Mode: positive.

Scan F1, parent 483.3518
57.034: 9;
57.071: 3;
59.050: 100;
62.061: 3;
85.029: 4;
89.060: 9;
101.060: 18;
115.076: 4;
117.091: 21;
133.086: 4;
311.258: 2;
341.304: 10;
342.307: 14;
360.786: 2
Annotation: [M+H]+ of C24H50O9; probably PPG (8), CC(O)COC(C)COC(C)COC(C)COC(C)COC(C)COC(C)COC(C)CO or a near isomer. Observed at 34.9 min.
Structure candidates for C24H50O9 [M+H]+, most likely first: PPG (8), CC(O)COC(C)COC(C)COC(C)COC(C)COC(C)COC(C)COC(C)CO (22%); CC(O)COC(C)COC(C)COC(C)COCC(C)OCC(C)OCC(C)OCC(C)O (13%); other (65%)

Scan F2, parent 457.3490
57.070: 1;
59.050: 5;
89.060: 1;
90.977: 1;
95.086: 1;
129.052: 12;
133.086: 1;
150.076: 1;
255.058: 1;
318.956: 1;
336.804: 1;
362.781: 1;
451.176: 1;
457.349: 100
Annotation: By mass alone: 133.086 C6H13O3+, 95.086 C7H11+, 89.060 C4H9O2+, 59.050 C3H7O+, 57.070 C4H9+. No formula scored well. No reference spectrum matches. Observed at 34.9 min.

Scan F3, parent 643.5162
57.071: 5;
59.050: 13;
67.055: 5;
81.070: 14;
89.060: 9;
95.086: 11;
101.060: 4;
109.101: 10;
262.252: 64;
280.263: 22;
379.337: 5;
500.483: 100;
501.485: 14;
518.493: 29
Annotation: [M+H]+ of C36H71N2O5P; a weak lead is CCCCCCCCCC=CCCC=CC(O)C(COP(=O)(O)CCN)NC(=O)CCCCCCCCCCCCCCC or something close to it. Class: Sphingolipids. Observed at 34.9 min.
Structure candidates for C36H71N2O5P [M+H]+, most likely first: CCCCCCCCCC=CCCC=CC(O)C(COP(=O)(O)CCN)NC(=O)CCCCCCCCCCCCCCC (38%); other (62%)

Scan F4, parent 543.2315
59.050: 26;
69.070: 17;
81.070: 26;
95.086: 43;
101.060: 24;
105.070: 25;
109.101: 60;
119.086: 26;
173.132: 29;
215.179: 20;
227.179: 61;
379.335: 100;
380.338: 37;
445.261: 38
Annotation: By mass alone: 119.086 C9H11+, 109.101 C8H13+, 105.070 C8H9+, 95.086 C7H11+, 81.070 C6H9+. No formula scored well. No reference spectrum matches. Observed at 34.9 min.

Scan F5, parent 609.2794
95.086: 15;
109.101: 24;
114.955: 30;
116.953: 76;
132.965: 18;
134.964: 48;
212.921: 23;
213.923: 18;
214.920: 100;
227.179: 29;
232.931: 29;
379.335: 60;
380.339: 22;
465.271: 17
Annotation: By mass alone: 109.101 C8H13+, 95.086 C7H11+. No formula scored well. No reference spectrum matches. Observed at 34.9 min.

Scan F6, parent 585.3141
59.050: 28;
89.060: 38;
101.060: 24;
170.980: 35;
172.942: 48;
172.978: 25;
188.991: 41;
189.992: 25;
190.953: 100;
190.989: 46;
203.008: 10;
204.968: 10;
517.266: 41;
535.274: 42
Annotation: By mass alone: 101.060 C5H9O2+, 89.060 C4H9O2+, 59.050 C3H7O+. No formula scored well. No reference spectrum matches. Observed at 34.9 min.

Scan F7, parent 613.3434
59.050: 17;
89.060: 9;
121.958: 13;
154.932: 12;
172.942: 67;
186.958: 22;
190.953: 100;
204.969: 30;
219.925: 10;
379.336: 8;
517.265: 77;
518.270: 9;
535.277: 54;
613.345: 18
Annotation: By mass alone: 89.060 C4H9O2+, 59.050 C3H7O+. No formula scored well. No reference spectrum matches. Observed at 35.0 min.

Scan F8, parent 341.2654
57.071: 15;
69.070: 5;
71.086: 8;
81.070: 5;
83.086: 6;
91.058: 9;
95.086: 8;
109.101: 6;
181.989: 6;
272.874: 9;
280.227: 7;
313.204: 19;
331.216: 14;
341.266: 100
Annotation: By mass alone: 109.101 C8H13+, 95.086 C7H11+, 83.086 C6H11+, 71.086 C5H11+, 69.070 C5H9+. No formula scored well. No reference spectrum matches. Observed at 35.0 min.

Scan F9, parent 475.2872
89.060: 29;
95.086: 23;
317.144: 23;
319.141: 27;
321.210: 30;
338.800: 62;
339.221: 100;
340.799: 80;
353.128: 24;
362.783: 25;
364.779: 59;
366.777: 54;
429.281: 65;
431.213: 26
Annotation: By mass alone: 95.086 C7H11+, 89.060 C4H9O2+. No formula scored well. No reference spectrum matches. Observed at 35.0 min.

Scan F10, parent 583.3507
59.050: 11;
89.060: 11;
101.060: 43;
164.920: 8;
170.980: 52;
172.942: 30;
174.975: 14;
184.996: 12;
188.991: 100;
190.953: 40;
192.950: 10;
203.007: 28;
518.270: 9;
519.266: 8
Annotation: By mass alone: 101.060 C5H9O2+, 89.060 C4H9O2+, 59.050 C3H7O+. No formula scored well. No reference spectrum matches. Observed at 35.0 min.

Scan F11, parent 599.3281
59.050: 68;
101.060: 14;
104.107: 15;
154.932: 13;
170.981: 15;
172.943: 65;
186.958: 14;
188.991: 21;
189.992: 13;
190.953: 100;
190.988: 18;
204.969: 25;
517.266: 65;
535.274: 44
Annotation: By mass alone: 104.107 C5H14NO+, 101.060 C5H9O2+, 59.050 C3H7O+. No formula scored well. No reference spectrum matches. Observed at 35.0 min.

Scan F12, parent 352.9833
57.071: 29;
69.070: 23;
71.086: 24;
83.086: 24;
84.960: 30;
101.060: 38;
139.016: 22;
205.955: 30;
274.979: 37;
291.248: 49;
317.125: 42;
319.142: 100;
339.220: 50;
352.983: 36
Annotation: By mass alone: 101.060 C5H9O2+, 83.086 C6H11+, 71.086 C5H11+, 69.070 C5H9+. No formula scored well. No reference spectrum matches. Observed at 35.0 min.

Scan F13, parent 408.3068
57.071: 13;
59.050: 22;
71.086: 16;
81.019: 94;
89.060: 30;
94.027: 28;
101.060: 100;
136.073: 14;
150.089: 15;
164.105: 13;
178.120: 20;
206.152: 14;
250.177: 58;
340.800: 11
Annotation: By mass alone: 101.060 C5H9O2+, 89.060 C4H9O2+, 71.086 C5H11+, 59.050 C3H7O+. No formula scored well. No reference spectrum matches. Observed at 35.0 min.

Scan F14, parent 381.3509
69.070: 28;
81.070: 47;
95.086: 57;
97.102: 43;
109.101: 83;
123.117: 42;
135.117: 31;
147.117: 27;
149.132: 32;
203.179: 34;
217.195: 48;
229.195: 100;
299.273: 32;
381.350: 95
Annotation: By mass alone: 123.117 C9H15+, 109.101 C8H13+, 97.102 C7H13+, 95.086 C7H11+, 81.070 C6H9+. No formula scored well. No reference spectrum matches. Observed at 35.0 min.

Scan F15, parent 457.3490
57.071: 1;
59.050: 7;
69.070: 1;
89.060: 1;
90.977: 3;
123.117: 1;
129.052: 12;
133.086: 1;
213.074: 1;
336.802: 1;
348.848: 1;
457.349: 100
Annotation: By mass alone: 123.117 C9H15+, 89.060 C4H9O2+, 69.070 C5H9+. No formula scored well. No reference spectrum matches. Observed at 35.0 min.

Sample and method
Source: Bathymodiolus brooksi
Acquired on: Q Exactive
Preparation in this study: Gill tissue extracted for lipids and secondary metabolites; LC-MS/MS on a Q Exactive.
Material: gill tissue
Title: Bathymodiolus comp
